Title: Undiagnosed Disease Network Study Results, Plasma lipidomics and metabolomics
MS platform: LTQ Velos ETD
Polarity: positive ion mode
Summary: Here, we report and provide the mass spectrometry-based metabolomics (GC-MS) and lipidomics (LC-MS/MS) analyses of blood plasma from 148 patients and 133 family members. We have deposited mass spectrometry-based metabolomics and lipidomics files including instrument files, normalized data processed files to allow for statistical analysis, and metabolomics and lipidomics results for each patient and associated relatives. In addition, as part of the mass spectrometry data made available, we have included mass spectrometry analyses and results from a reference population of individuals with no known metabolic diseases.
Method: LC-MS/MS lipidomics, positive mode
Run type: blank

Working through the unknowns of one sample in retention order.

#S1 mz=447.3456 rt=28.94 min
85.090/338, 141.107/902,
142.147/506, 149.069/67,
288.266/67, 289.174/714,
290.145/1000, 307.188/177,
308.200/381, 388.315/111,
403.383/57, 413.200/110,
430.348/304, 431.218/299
Best ion formula, uncertain: C28H47O4+. A better scan would help confirm this. Some main peaks are unassigned, so the spectrum may be mixed.

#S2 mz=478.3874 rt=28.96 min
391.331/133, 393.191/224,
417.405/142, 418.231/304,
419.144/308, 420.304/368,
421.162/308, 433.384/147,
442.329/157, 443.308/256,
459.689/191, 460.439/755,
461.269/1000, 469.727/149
Best ion formula, uncertain: C29H52NO4+. A better scan would help confirm this.

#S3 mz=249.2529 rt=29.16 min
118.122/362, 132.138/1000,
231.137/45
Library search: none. No confident formula. Low-mass fragments fit 132.138 C7H18NO+, 118.122 C6H16NO+.

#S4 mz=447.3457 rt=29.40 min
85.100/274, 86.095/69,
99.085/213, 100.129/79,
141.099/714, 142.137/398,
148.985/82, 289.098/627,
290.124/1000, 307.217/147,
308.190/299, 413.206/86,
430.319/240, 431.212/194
Best ion formula, uncertain: C28H47O4+. A better scan would help confirm this. Some main peaks are unassigned, so the spectrum may be mixed.

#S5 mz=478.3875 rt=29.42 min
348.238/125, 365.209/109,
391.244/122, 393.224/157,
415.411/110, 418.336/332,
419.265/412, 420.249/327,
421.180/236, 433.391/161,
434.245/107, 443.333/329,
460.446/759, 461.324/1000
Best ion formula, uncertain: C29H52NO4+. A better scan would help confirm this.

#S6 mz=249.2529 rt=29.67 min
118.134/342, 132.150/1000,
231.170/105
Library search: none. No confident formula.

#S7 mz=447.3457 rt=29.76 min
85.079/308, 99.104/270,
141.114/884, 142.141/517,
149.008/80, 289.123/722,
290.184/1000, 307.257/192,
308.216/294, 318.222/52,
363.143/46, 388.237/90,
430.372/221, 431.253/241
Best ion formula, uncertain: C28H47O4+. A better scan would help confirm this. Some main peaks are unassigned, so the spectrum may be mixed.

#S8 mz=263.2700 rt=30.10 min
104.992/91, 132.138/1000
Best ion formula, uncertain: C14H35N2O2+. Estimated probability 0.74.
Annotated peaks: m/z 132.138 C7H18NO+
